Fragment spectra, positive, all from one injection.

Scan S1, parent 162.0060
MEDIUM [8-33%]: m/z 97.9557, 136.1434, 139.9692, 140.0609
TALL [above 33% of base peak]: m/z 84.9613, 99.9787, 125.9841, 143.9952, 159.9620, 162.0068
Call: Neutral losses: H2O to 143.9952, 2 H2O to 125.9841. It comes off at 601 s.

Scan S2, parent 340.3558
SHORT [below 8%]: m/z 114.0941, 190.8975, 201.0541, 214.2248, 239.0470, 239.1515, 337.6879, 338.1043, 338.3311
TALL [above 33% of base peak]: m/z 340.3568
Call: Tentative composition C22H46NO+. A better scan would help confirm this. It comes off at 542 s.

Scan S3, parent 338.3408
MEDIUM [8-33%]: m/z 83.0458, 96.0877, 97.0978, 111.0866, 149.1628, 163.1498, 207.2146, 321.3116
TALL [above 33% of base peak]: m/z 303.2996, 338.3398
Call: Ion formula C22H44NO+; adduct and structure open. A better scan would help confirm this. Some main peaks are unassigned, so the spectrum may be mixed. It comes off at 515 s.

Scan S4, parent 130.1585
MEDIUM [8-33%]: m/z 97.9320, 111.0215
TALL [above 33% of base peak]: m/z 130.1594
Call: Tentative composition C8H20N+. A better scan would help confirm this. It comes off at 531 s.

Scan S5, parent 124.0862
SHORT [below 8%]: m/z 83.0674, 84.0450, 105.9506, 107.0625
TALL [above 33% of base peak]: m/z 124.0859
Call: Tentative composition C6H10N3+. A better scan would help confirm this. It comes off at 553 s.

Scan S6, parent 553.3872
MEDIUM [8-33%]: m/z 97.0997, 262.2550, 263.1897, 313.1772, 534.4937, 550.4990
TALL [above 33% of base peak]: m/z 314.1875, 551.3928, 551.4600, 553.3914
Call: Tentative composition C30H58NaO5S+. This ion alone may not settle the call. Some main peaks are unassigned, so the spectrum may be mixed. It comes off at 560 s.

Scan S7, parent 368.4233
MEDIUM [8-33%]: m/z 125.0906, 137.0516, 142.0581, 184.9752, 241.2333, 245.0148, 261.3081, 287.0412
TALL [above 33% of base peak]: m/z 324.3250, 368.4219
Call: Tentative composition C25H54N+. Some main peaks are unassigned, so the spectrum may be mixed. It comes off at 533 s.

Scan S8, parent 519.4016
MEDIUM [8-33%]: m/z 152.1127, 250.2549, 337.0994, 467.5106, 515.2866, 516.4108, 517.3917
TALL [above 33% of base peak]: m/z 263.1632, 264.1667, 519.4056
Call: Tentative composition C32H55O5+. It comes off at 563 s.

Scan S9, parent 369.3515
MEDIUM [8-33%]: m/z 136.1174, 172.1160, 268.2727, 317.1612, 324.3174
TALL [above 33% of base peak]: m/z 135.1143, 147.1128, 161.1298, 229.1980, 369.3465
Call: Unassigned. It comes off at 586 s.

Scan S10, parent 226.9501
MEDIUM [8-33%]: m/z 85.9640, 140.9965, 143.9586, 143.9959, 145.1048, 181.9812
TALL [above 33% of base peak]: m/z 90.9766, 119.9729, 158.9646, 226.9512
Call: Likely inorganic or metal-containing ion. A better scan would help confirm this. It comes off at 584 s.

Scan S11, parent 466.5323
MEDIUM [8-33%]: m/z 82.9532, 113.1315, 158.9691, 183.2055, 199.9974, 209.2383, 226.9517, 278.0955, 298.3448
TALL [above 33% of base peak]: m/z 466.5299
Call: Tentative composition C32H68N+. It comes off at 579 s.

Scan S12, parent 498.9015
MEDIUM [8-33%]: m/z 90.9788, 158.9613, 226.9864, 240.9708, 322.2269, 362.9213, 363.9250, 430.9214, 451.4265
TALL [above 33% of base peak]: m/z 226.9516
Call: Likely inorganic or metal-containing ion. A better scan would help confirm this. It comes off at 597 s.

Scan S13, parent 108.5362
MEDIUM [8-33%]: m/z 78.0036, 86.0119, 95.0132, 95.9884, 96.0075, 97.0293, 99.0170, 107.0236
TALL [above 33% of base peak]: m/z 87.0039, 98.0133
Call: Unassigned. It comes off at 601 s.

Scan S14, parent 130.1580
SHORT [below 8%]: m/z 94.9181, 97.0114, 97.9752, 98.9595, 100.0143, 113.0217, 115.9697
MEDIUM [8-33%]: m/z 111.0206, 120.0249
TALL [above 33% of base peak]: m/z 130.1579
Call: Tentative composition C8H20N+. A better scan would help confirm this. It comes off at 571 s.

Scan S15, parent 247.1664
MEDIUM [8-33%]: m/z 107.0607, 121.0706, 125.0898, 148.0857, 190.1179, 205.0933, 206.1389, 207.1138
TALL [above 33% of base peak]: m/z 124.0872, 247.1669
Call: Tentative composition C12H19N6+. A better scan would help confirm this. It comes off at 596 s.
Peaks: 107.0607 C6H7N2+; 124.0872 C6H10N3+; 148.0857 C8H10N3+; 206.1389 C10H16N5+; 247.1669 C12H19N6+ precursor

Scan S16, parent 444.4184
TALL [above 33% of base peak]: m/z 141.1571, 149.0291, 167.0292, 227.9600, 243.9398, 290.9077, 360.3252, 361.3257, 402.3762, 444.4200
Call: Tentative composition C30H54NO+. Some main peaks are unassigned, so the spectrum may be mixed. It comes off at 558 s.

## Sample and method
Sample origin: Homo sapiens
Instrument: maXis
Method: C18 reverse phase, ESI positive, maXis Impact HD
Clinical group: healthy
Material: skin swab, thumb
Extract: ethanol-water (1:1)
Dataset: Forensic study, swabs of hands and objects, 80 volunteers.
Tags: Forensic, Objects, Human habitat, Hands, Skin, Swab
